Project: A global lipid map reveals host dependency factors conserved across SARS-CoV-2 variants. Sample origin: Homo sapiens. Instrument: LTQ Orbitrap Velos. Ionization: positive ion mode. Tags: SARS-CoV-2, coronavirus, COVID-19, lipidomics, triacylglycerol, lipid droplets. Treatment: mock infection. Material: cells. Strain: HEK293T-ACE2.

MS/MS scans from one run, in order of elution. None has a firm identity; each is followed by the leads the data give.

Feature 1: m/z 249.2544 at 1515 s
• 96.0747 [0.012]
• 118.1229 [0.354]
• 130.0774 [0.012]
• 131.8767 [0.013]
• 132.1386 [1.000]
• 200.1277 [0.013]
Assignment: Small ions: 132.1386 C7H18NO+, 118.1229 C6H16NO+.

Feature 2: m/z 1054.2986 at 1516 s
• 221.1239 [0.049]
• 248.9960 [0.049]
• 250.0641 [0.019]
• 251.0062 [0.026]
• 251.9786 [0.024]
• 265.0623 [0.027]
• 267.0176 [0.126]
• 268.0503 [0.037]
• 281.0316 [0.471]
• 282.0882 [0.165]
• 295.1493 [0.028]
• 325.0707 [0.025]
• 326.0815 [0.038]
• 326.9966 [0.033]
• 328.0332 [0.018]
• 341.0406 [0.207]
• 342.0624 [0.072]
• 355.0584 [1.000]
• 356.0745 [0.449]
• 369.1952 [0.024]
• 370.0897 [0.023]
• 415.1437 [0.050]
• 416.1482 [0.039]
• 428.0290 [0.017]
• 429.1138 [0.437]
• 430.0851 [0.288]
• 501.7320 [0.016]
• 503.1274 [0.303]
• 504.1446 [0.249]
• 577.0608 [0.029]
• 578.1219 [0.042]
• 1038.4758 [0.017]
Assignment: Likely siloxane background ion. A better scan would help confirm this.

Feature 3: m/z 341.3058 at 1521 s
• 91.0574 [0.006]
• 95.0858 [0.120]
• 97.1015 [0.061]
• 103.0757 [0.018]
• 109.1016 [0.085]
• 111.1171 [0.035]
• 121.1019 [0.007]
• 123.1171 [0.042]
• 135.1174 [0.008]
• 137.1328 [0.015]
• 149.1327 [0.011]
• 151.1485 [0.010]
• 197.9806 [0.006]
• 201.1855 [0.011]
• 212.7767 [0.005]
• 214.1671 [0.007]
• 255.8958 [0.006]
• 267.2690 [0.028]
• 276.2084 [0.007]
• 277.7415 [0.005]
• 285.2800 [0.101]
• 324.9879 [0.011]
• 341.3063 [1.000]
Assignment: Probably MG 18:0, C21H42O4, as [M+H-H2O]+.
Peak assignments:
- 95.0858 = C7H11+
- 97.1015 = C7H13+
- 103.0757 = C5H11O2+
- 109.1016 = C8H13+
- 111.1171 = C8H15+
- 121.1019 = C9H13+
- 123.1171 = C9H15+
- 135.1174 = C10H15+
- 137.1328 = C10H17+
- 149.1327 = C11H17+ (C10H24O3 lost)
- 151.1485 = C11H19+ (C10H22O3 lost)
- 201.1855 = C12H25O2+ (C9H16O lost)
- 267.2690 = C18H35O+ (C3H6O2 lost)
- 285.2800 = C18H37O2+ (C3H4O lost)
- 341.3063 = C21H41O3+ precursor

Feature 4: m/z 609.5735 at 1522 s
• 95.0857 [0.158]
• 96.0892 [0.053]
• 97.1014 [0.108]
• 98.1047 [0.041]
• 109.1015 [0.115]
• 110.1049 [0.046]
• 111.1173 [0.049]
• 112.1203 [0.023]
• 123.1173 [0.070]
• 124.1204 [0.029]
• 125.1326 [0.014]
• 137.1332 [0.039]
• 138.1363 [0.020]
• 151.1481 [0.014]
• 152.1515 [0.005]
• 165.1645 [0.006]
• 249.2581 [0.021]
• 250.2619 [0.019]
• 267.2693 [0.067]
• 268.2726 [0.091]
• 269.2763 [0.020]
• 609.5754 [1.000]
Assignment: Small ions: 151.1481 C11H19+, 137.1332 C10H17+, 125.1326 C9H17+, 123.1173 C9H15+, 111.1173 C8H15+, 109.1015 C8H13+, 97.1014 C7H13+, 95.0857 C7H11+.

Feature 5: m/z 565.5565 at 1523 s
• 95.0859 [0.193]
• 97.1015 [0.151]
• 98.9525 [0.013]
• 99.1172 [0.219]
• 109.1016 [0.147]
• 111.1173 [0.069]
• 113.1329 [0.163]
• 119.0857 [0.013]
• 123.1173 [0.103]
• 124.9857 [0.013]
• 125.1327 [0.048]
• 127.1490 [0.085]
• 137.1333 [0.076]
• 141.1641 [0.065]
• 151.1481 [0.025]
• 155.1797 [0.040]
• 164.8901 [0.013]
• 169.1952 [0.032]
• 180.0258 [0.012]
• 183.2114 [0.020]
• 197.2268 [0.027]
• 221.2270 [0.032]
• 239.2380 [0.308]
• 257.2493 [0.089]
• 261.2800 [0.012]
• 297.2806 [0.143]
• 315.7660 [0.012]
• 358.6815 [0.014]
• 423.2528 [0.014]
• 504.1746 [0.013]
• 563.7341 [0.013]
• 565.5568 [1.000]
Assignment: Best ion formula, uncertain: C37H73O3+. This ion alone may not settle the call.
Peak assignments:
- 95.0859 = C7H11+
- 97.1015 = C7H13+
- 99.1172 = C7H15+
- 109.1016 = C8H13+
- 111.1173 = C8H15+
- 113.1329 = C8H17+
- 119.0857 = C9H11+
- 123.1173 = C9H15+
- 125.1327 = C9H17+
- 127.1490 = C9H19+
- 137.1333 = C10H17+
- 141.1641 = C10H21+
- 151.1481 = C11H19+
- 155.1797 = C11H23+
- 169.1952 = C12H25+
- 183.2114 = C13H27+
- 197.2268 = C14H29+
- 221.2270 = C16H29+
- 239.2380 = C16H31O+
- 257.2493 = C16H33O2+
- 297.2806 = C19H37O2+
- 565.5568 = C37H73O3+ precursor

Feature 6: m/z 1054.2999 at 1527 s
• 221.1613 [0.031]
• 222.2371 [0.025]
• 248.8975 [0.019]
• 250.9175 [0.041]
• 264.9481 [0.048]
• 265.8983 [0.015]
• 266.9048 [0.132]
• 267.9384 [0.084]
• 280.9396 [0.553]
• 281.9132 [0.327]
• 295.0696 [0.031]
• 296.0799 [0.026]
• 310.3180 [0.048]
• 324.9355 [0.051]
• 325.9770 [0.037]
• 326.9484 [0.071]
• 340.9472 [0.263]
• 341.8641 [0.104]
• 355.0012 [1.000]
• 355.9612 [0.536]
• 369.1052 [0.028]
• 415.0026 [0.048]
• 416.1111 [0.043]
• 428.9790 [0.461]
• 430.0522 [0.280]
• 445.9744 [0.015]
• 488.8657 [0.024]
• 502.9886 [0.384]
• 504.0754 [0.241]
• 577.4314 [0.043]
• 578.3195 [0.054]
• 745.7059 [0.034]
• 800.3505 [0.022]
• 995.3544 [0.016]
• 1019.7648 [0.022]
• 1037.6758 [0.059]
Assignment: Likely siloxane background ion. A better scan would help confirm this.

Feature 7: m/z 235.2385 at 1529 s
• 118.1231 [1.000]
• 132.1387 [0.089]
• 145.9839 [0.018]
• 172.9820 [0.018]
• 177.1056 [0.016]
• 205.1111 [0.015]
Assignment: Best ion formula, uncertain: C12H31N2O2+.
Peak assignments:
- 118.1231 = C6H16NO+ (C6H15NO lost)
- 132.1387 = C7H18NO+ (C5H13NO lost)

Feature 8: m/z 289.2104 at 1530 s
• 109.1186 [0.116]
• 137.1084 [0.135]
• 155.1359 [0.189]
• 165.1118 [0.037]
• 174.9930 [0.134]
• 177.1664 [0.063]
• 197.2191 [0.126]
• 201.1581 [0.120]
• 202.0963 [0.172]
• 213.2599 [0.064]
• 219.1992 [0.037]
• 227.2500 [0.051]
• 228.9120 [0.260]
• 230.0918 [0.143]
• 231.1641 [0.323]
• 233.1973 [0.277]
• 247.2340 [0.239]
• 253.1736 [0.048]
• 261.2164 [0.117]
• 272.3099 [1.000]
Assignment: Losses from the precursor: CO to 261.2164.
